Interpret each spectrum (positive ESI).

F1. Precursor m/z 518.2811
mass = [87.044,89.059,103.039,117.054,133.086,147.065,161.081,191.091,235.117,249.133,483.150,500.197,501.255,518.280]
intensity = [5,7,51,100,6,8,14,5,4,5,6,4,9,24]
[M+NH4]+ of C21H40O13; best candidate, uncertain: COC(=O)COCCOCCOCCOCCOCCOCCOCCOCCOCC(=O)O. It comes off at 4.5 min.
Annotated peaks: 87.044 = C4H7O2+ | 89.059 = C4H9O2+ | 103.039 = C4H7O3+ | 117.054 = C5H9O3+ | 133.086 = C6H13O3+ | 147.065 = C6H11O4+ | 161.081 = C7H13O4+ | 191.091 = C8H15O5+ | 235.117 = C10H19O6+ | 249.133 = C11H21O6+ | 501.255 = C21H41O13+ (loss of NH3) | 518.280 = C21H44NO13+ (precursor)
Ranked candidates for C21H40O13 [M+NH4]+: COC(=O)COCCOCCOCCOCCOCCOCCOCCOCCOCC(=O)O, p=64% | something else, p=36%

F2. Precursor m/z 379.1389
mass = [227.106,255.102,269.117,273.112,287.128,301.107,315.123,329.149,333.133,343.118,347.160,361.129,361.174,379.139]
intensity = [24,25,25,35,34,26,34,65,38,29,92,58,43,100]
Best ion formula, uncertain: C19H23O8+. It comes off at 4.6 min.
Annotated peaks: 227.106 = C15H15O2+ | 255.102 = C16H15O3+ | 269.117 = C17H17O3+ | 273.112 = C16H17O4+ | 287.128 = C17H19O4+ (loss of C2H4O4) | 301.107 = C17H17O5+ (loss of C2H6O3) | 315.123 = C18H19O5+ (loss of CH2O2 + H2O) | 333.133 = C18H21O6+ (loss of CH2O2) | 343.118 = C19H19O6+ (loss of 2 H2O) | 379.139 = C19H23O8+ (precursor)

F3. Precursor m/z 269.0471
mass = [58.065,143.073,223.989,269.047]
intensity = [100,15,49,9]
Candidate ion formulas, none certain: C15H10ClN2O+ (score 0.46, explains 52%). Mass differences fit C2H7N to 223.989. By mass alone: 58.065 C3H8N+. It comes off at 4.6 min.

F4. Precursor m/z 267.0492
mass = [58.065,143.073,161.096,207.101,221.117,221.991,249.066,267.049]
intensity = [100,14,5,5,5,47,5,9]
Tentatively 5-Bromo-DMT, CN(C)CCc1c[nH]c2ccc(Br)cc12 or a related isomer (C12H15BrN2, [M+H]+). Likely class: Indoles and derivatives. It comes off at 4.6 min.
Annotated peaks: 58.065 = C3H8N+ | 143.073 = C10H9N+• | 221.991 = C10H9BrN+ (loss of C2H7N) | 267.049 = C12H16BrN2+ (precursor)
Ranked candidates for C12H15BrN2 [M+H]+: 5-Bromo-DMT, CN(C)CCc1c[nH]c2ccc(Br)cc12, p=35% | 2-(6-bromo-1H-indol-3-yl)-N,N-dimethylethanamine, CN(C)CCc1c[nH]c2cc(Br)ccc12, p=5% | something else, p=60%

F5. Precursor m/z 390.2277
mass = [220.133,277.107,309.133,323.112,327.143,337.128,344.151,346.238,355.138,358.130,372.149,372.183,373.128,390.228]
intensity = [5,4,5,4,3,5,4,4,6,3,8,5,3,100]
Best ion formula, uncertain: C22H32NO5+. It comes off at 4.6 min.

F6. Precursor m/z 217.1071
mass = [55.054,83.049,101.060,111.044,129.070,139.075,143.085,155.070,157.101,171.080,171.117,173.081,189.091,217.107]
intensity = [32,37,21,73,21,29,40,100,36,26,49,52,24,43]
Likely formula C10H16O5 ([M+H]+, ion C10H17O5+). It comes off at 4.6 min.
Annotated peaks: 55.054 = C4H7+ | 83.049 = C5H7O+ | 101.060 = C5H9O2+ | 111.044 = C6H7O2+ | 139.075 = C8H11O2+ (loss of C2H6O3) | 155.070 = C8H11O3+ (loss of C2H6O2) | 173.081 = C8H13O4+ (loss of C2H4O) | 217.107 = C10H17O5+ (precursor)
Ranked candidates: Lactone G (AA-DEG), O=C1CCCCC(=O)OCCOCCO1 as [M+H]+, p=30% | bis(2-hydroxyethyl) hexanedioate, O=C(CCCCC(=O)OCCO)OCCO as [M+H-H2O]+, p=6% | something else, p=64%

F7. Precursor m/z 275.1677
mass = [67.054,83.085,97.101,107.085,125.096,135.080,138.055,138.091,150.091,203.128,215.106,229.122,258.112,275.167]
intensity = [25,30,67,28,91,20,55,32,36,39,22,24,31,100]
By mass alone: 125.096 C8H13O+, 97.101 C7H13+, 83.085 C6H11+, 67.054 C5H7+. It comes off at 4.6 min.

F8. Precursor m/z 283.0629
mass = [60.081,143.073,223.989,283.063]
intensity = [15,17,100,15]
Candidate ion formulas, none certain: C16H12ClN2O+ (score 0.46, explains 59%). Mass differences fit C3H9N to 223.989. By mass alone: 60.081 C3H10N+. It comes off at 4.7 min.

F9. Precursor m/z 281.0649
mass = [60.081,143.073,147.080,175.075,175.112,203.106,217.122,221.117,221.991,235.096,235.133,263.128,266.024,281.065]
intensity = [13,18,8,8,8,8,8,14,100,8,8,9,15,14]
Likely formula C13H18BrN2 ([M]+, ion C13H18BrN2+). It comes off at 4.7 min.
Annotated peaks: 60.081 = C3H10N+ | 143.073 = C10H9N+• | 221.991 = C10H9BrN+ (loss of C3H9N) | 281.065 = C13H18BrN2+ (precursor)
Ranked candidates for C13H18BrN2 [M]+: 2-(5-bromo-1H-indol-3-yl)ethyl-trimethylazanium, C[N+](C)(C)CCc1c[nH]c2ccc(Br)cc12, p=16% | C[N+](C)(C)CCc1c[nH]c2cc(Br)ccc12 (in silico), p=5% | something else, p=79%

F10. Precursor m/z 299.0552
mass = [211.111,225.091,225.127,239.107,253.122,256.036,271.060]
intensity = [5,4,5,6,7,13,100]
Likely formula C16H10O6 ([M+H]+, ion C16H11O6+). It comes off at 4.7 min.
Annotated peaks: 256.036 = C14H8O5+• | 271.060 = C15H11O5+ (loss of CO)

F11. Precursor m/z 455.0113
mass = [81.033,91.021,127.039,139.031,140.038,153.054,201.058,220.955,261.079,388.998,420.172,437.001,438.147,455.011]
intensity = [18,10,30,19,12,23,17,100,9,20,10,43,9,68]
Mass differences fit H2O to 437.001. By mass alone: 153.054 C8H9O3+, 127.039 C6H7O3+, 81.033 C5H5O+. It comes off at 4.7 min.

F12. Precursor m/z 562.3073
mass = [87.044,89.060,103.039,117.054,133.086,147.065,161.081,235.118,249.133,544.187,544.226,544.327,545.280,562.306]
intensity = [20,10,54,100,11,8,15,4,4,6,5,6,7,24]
[M+NH4]+ of C23H44O14; best candidate, uncertain: COC(=O)COCCOCCOCCOCCOCCOCCOCCOCCOCCOCC(=O)O. Likely class: Carboxylic acids and derivatives. It comes off at 4.7 min.
Annotated peaks: 87.044 = C4H7O2+ | 89.060 = C4H9O2+ | 103.039 = C4H7O3+ | 117.054 = C5H9O3+ | 133.086 = C6H13O3+ | 147.065 = C6H11O4+ | 161.081 = C7H13O4+ | 235.118 = C10H19O6+ | 249.133 = C11H21O6+ | 545.280 = C23H45O14+ (loss of NH3) | 562.306 = C23H48NO14+ (precursor)
Ranked candidates for C23H44O14 [M+NH4]+: COC(=O)COCCOCCOCCOCCOCCOCCOCCOCCOCCOCC(=O)O, p=60% | something else, p=40%

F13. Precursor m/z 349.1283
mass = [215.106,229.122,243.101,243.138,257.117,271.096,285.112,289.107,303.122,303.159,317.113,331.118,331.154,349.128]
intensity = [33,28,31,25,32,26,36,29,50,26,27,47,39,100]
Likely formula C18H20O7 ([M+H]+, ion C18H21O7+). It comes off at 4.7 min.
Annotated peaks: 215.106 = C14H15O2+ | 229.122 = C15H17O2+ | 243.101 = C15H15O3+ | 243.138 = C16H19O2+ | 257.117 = C16H17O3+ (loss of C2H4O4) | 271.096 = C16H15O4+ (loss of C2H6O3) | 285.112 = C17H17O4+ (loss of CH2O2 + H2O) | 289.107 = C16H17O5+ (loss of C2H4O2) | 303.122 = C17H19O5+ (loss of CH2O2) | 331.118 = C18H19O6+ (loss of H2O) | 349.128 = C18H21O7+ (precursor)

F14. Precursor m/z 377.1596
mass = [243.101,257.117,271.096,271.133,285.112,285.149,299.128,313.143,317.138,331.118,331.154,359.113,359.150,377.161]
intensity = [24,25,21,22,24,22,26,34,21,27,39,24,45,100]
Likely formula C20H24O7 ([M+H]+, ion C20H25O7+). It comes off at 4.7 min.
Annotated peaks: 243.101 = C15H15O3+ | 257.117 = C16H17O3+ | 271.096 = C16H15O4+ | 271.133 = C17H19O3+ | 285.112 = C17H17O4+ (loss of C3H8O3) | 285.149 = C18H21O3+ (loss of C2H4O4) | 299.128 = C18H19O4+ (loss of C2H6O3) | 313.143 = C19H21O4+ (loss of CH2O2 + H2O) | 317.138 = C18H21O5+ (loss of C2H4O2) | 331.118 = C18H19O6+ (loss of C2H6O) | 331.154 = C19H23O5+ (loss of CH2O2) | 377.161 = C20H25O7+ (precursor)
Ranked candidates for C20H24O7 [M+H]+: Ailanthone, C=C1C(O)C2(O)OCC34C(CC5C(C)=CC(=O)C(O)C5(C)C23)OC(=O)CC14, p=6% | CC1C(=O)OC2CC34C5CC(C(C)(C)C)C36CC(=O)OC6OC4(C(=O)O5)C21, p=5% | Shinjudilactone, CC1=CC(=O)C(O)C2(C)C1CC1OC(=O)CC3C(C)C4(O)C(=O)OCC13C42, p=5% | something else, p=84%

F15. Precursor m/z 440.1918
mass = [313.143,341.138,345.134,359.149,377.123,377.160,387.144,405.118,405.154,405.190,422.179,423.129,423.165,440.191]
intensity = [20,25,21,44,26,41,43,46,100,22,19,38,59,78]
Likely formula C21H26O9 ([M+NH4]+, ion C21H30NO9+). It comes off at 4.8 min.
Annotated peaks: 313.143 = C19H21O4+ | 341.138 = C20H21O5+ (loss of CH9NO4) | 345.134 = C19H21O6+ (loss of C2H9NO3) | 359.149 = C20H23O6+ (loss of CH7NO3) | 377.123 = C19H21O8+ (loss of C2H9NO) | 377.160 = C20H25O7+ (loss of CH5NO2) | 387.144 = C21H23O7+ (loss of 2 H2O + NH3) | 405.154 = C21H25O8+ (loss of H2O + NH3) | 423.165 = C21H27O9+ (loss of NH3) | 440.191 = C21H30NO9+ (precursor)

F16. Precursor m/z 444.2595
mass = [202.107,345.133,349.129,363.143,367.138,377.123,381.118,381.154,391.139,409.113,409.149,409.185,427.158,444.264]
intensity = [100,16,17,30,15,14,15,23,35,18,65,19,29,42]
Best ion formula, uncertain: C22H38NO8+. This spectrum alone may not be enough to confirm it. Some main peaks are unassigned, so the spectrum may be mixed. It comes off at 4.8 min.

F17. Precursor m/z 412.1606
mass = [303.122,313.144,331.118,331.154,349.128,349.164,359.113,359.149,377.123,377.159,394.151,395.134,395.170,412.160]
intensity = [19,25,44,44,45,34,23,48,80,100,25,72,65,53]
Likely formula C19H22O9 ([M+NH4]+, ion C19H26NO9+). It comes off at 4.8 min.
Annotated peaks: 303.122 = C17H19O5+ | 331.118 = C18H19O6+ (loss of CH7NO3) | 349.128 = C18H21O7+ (loss of CH5NO2) | 359.113 = C19H19O7+ (loss of 2 H2O + NH3) | 377.123 = C19H21O8+ (loss of H2O + NH3) | 395.134 = C19H23O9+ (loss of NH3) | 412.160 = C19H26NO9+ (precursor)

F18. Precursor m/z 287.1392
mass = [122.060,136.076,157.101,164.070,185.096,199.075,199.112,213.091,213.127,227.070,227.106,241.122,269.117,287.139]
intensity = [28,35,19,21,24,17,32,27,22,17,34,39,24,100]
Candidate ion formulas, none certain: C16H19N2O3+ (score 0.68, explains 91%). Top candidate: [M+H]+ of C16H18N2O3. If C16H19N2O3+: fragment formulas: 227.106 C15H15O2+, 227.070 C14H11O3+, 213.127 C15H17O+, 213.091 C14H13O2+, 199.112 C14H15O+, 199.075 C13H11O2+, 185.096 C13H13O+, 164.070 C9H10NO2+, 157.101 C12H13+, 136.076 C8H10NO+, 122.060 C7H8NO+. It comes off at 4.8 min.

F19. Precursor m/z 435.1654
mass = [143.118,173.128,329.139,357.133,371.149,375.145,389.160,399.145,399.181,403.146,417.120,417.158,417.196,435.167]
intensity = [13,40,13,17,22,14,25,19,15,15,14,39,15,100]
Likely formula C22H26O9 ([M+H]+, ion C22H27O9+). It comes off at 4.8 min.
Annotated peaks: 329.139 = C19H21O5+ | 357.133 = C20H21O6+ (loss of C2H6O3) | 371.149 = C21H23O6+ (loss of CH2O2 + H2O) | 435.167 = C22H27O9+ (precursor)

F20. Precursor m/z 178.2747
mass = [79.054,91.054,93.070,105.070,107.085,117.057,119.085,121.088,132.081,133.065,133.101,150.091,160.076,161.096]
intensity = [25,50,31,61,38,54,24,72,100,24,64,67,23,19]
No confident match or formula. It comes off at 4.8 min.

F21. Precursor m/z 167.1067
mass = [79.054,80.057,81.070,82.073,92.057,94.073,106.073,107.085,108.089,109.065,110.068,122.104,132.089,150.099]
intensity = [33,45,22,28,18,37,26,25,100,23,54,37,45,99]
Composition C10H15O2+; not identified further. May be an in-source fragment. Some main peaks are unassigned, so the spectrum may be mixed. It comes off at 4.9 min.

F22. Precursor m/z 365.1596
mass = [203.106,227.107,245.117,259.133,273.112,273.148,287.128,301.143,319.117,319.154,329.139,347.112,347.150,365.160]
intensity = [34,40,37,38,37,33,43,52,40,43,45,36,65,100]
Likely formula C19H24O7 ([M+H]+, ion C19H25O7+). It comes off at 4.9 min.
Annotated peaks: 203.106 = C13H15O2+ | 227.107 = C15H15O2+ | 245.117 = C15H17O3+ | 259.133 = C16H19O3+ | 273.112 = C16H17O4+ (loss of C3H8O3) | 273.148 = C17H21O3+ (loss of C2H4O4) | 287.128 = C17H19O4+ (loss of C2H6O3) | 301.143 = C18H21O4+ (loss of CH2O2 + H2O) | 319.117 = C17H19O6+ (loss of C2H6O) | 319.154 = C18H23O5+ (loss of CH2O2) | 329.139 = C19H21O5+ (loss of 2 H2O) | 365.160 = C19H25O7+ (precursor)

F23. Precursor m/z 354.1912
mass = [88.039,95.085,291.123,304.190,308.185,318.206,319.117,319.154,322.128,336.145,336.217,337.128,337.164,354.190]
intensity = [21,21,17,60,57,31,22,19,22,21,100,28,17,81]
Best ion formula, uncertain: C18H28NO6+. It comes off at 4.9 min.

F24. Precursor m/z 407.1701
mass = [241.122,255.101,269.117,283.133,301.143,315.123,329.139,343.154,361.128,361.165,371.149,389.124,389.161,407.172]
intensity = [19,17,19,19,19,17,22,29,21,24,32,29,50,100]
Mass differences fit 2 H2O to 371.149, C2H6O to 361.128, CH2O2 + H2O to 343.154. It comes off at 4.9 min.

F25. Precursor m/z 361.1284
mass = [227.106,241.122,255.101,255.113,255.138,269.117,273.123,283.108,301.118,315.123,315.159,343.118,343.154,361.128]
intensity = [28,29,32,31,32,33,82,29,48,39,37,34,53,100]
Best ion formula, uncertain: C19H21O7+. It comes off at 5.0 min.
Annotated peaks: 227.106 = C15H15O2+ | 241.122 = C16H17O2+ | 255.101 = C16H15O3+ | 255.138 = C17H19O2+ | 269.117 = C17H17O3+ (loss of C2H4O4) | 315.123 = C18H19O5+ (loss of CH2O2) | 361.128 = C19H21O7+ (precursor)

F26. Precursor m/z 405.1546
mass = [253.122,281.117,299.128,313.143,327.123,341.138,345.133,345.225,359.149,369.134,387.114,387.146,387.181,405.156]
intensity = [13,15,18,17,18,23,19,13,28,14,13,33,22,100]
Best ion formula, uncertain: C21H25O8+. It comes off at 5.0 min.
Annotated peaks: 253.122 = C17H17O2+ | 281.117 = C18H17O3+ | 299.128 = C18H19O4+ | 313.143 = C19H21O4+ (loss of C2H4O4) | 327.123 = C19H19O5+ (loss of C2H6O3) | 341.138 = C20H21O5+ (loss of CH2O2 + H2O) | 345.133 = C19H21O6+ (loss of C2H4O2) | 359.149 = C20H23O6+ (loss of CH2O2) | 405.156 = C21H25O8+ (precursor)

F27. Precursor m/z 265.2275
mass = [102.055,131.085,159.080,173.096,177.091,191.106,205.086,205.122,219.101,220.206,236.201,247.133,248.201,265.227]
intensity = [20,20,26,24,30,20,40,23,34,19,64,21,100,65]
Composition C16H29N2O+; not identified further. This scan alone may not settle the call. It comes off at 5.0 min.
Annotated peaks: 131.085 = C10H11+ | 220.206 = C15H26N+ (loss of CH3NO) | 236.201 = C15H26NO+ (loss of CH3N) | 248.201 = C16H26NO+ (loss of NH3) | 265.227 = C16H29N2O+ (precursor)

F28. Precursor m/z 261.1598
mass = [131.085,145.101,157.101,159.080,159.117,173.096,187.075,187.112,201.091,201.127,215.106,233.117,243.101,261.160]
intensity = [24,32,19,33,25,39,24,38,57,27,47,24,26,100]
Best ion formula, uncertain: C15H21N2O2+. This spectrum alone may not be enough to confirm it. It comes off at 5.0 min.
Annotated peaks: 131.085 = C10H11+ | 145.101 = C11H13+ | 157.101 = C12H13+ | 159.080 = C11H11O+ | 159.117 = C12H15+ | 173.096 = C12H13O+ (loss of C3H8N2O) | 187.075 = C12H11O2+ (loss of C3H10N2) | 187.112 = C13H15O+ (loss of C2H6N2O) | 201.091 = C13H13O2+ (loss of C2H8N2) | 201.127 = C14H17O+ (loss of CH4N2O) | 215.106 = C14H15O2+ (loss of CH6N2) | 261.160 = C15H21N2O2+ (precursor)
Ranked candidates for C15H21N2O2 [M]+: COC(=O)C(Cc1c[nH]c2ccccc12)[N+](C)(C)C, p=51% | something else, p=49%

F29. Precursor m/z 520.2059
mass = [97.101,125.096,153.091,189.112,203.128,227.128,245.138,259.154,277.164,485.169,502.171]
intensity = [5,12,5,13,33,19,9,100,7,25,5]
Likely formula C19H34O13S ([M+NH4]+, ion C19H38NO13S+). It comes off at 5.0 min.
Annotated peaks: 97.101 = C7H13+ | 125.096 = C8H13O+ | 153.091 = C9H13O2+ | 189.112 = C9H17O4+ | 203.128 = C10H19O4+ | 227.128 = C12H19O4+ | 245.138 = C12H21O5+ | 259.154 = C13H23O5+ | 277.164 = C13H25O6+ | 485.169 = C19H33O12S+ (loss of H2O + NH3)
Ranked candidates for C19H34O13S [M+NH4]+: COC(=O)CCCCCCCC(=O)OCC(O)COC1OC(CS(=O)(=O)O)C(O)C(O)C1O (in silico), p=15% | COC(=O)CCCCCCCC(=O)OCC(CO)OC1OC(CS(=O)(=O)O)C(O)C(O)C1O (in silico), p=3% | something else, p=82%

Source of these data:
Mass spectrometer: Orbitrap Fusion Lumos
Method: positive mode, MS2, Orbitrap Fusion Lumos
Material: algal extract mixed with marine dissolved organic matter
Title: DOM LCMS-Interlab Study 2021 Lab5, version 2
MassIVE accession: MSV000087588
